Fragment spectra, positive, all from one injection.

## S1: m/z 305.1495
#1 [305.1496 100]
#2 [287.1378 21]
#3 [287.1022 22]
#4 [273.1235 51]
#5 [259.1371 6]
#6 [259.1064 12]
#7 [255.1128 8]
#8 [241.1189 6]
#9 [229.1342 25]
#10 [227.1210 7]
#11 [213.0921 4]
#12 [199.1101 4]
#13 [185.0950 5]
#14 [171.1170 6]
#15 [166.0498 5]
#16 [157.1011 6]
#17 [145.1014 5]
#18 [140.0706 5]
Likely formula C16H20N2O4 ([M+H]+, ion C16H21N2O4+). (p = 0.84). Observed at 3.8 min.
Fragment ions: 305.1496: C16H21N2O4+ precursor; 273.1235: C15H17N2O3+; 255.1128: C15H15N2O2+; 241.1189: C11H17N2O4+; 229.1342: C14H17N2O+; 213.0921: C14H13O2+; 171.1170: C13H15+; 166.0498: C8H8NO3+; 157.1011: C12H13+; 145.1014: C11H13+; 140.0706: C7H10NO2+

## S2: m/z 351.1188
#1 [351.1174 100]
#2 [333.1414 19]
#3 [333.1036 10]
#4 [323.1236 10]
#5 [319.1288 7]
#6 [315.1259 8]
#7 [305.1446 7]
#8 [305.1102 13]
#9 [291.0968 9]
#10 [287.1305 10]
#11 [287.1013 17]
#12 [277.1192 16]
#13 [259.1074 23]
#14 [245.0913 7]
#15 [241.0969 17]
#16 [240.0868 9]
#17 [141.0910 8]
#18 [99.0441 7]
Tentatively O=C(O)CCC(NC(Cc1c[nH]c2ccc(O)cc12)C(=O)O)C(=O)O (C16H18N2O7, [M+H]+). (p = 0.57). Observed at 3.8 min.
Fragment ions: 351.1174: C16H19N2O7+ precursor; 323.1236: C15H19N2O6+; 277.1192: C14H17N2O4+; 259.1074: C14H15N2O3+; 245.0913: C13H13N2O3+; 241.0969: C14H13N2O2+; 240.0868: C11H14NO5+; 141.0910: C8H13O2+; 99.0441: C5H7O2+
Candidates for C16H18N2O7 [M+H]+, with the chance of each: 0.57 O=C(O)CCC(NC(Cc1c[nH]c2ccc(O)cc12)C(=O)O)C(=O)O; 0.43 something else

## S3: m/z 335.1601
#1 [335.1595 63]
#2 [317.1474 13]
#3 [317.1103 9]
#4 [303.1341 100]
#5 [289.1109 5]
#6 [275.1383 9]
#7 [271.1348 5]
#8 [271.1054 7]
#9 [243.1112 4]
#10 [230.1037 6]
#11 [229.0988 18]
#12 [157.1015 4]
Ion formula probably C17H23N2O5+. (p = 0.73). Observed at 3.9 min.
Fragment ions: 335.1595: C17H23N2O5+ precursor; 303.1341: C16H19N2O4+; 275.1383: C15H19N2O3+; 157.1015: C12H13+

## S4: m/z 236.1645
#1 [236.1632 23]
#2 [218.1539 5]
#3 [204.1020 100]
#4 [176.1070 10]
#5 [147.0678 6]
Ion formula probably C14H22NO2+. Much of the strong signal is not assigned to this ion. Observed at 4.0 min.

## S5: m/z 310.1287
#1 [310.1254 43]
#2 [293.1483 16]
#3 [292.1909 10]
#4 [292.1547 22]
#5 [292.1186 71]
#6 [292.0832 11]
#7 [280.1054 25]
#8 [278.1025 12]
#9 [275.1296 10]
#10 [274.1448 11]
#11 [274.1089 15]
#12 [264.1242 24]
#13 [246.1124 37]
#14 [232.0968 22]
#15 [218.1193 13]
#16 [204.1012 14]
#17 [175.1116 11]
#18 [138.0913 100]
Likely formula C15H19NO6 ([M+H]+, ion C15H20NO6+). (p = 0.87). Observed at 4.2 min.
Fragment ions: 310.1254: C15H20NO6+ precursor; 292.1186: C15H18NO5+; 278.1025: C14H16NO5+; 264.1242: C14H18NO4+; 246.1124: C14H16NO3+; 232.0968: C13H14NO3+; 204.1012: C12H14NO2+; 175.1116: C12H15O+; 138.0913: C8H12NO+

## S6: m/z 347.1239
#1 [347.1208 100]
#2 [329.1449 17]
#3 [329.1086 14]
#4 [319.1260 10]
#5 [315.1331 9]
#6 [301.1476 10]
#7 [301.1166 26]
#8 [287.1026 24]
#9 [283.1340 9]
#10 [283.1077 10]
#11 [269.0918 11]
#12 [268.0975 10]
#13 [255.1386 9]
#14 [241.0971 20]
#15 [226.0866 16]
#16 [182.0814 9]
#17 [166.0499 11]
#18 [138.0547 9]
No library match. No confident formula. Neutral losses: C2H4O2 to 287.1026, CH2O2 + H2O to 283.1077. Fragments with one fitting formula: 138.0547 C7H8NO2+. Observed at 4.2 min.

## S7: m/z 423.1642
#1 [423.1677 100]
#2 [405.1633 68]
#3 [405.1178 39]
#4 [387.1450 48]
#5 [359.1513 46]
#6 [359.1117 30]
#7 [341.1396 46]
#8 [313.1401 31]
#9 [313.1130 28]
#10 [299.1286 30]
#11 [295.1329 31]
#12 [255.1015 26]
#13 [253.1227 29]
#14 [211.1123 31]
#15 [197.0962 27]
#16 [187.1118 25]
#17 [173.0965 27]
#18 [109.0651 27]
Likely formula C21H26O9 ([M+H]+, ion C21H27O9+). (p = 0.90). Observed at 4.3 min.
Fragment ions: 423.1677: C21H27O9+ precursor; 387.1450: C21H23O7+; 359.1117: C19H19O7+; 341.1396: C20H21O5+; 299.1286: C18H19O4+; 295.1329: C19H19O3+; 255.1015: C16H15O3+; 253.1227: C17H17O2+; 211.1123: C15H15O+; 197.0962: C14H13O+; 187.1118: C13H15O+; 173.0965: C12H13O+; 109.0651: C7H9O+

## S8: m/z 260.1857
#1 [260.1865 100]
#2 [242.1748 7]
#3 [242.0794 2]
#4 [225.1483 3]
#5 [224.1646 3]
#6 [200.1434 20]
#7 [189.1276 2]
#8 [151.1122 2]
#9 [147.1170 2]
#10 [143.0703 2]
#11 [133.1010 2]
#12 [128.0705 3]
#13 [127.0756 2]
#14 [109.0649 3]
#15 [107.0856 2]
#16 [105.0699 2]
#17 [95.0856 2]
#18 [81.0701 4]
Ion formula probably C13H26NO4+. (p = 0.74). Observed at 4.4 min.
Fragment ions: 260.1865: C13H26NO4+ precursor; 242.1748: C13H24NO3+; 225.1483: C13H21O3+; 224.1646: C13H22NO2+; 189.1276: C13H17O+; 151.1122: C10H15O+; 147.1170: C11H15+; 143.0703: C7H11O3+; 133.1010: C10H13+; 128.0705: C6H10NO2+; 127.0756: C7H11O2+; 109.0649: C7H9O+; 107.0856: C8H11+; 105.0699: C8H9+; 95.0856: C7H11+; 81.0701: C6H9+

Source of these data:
Source given for the study: environmental samples
Mass spectrometer: Q Exactive
This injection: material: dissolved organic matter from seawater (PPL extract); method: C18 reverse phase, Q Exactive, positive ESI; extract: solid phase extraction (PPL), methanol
Study: Lab ETNP 2017 and 2018
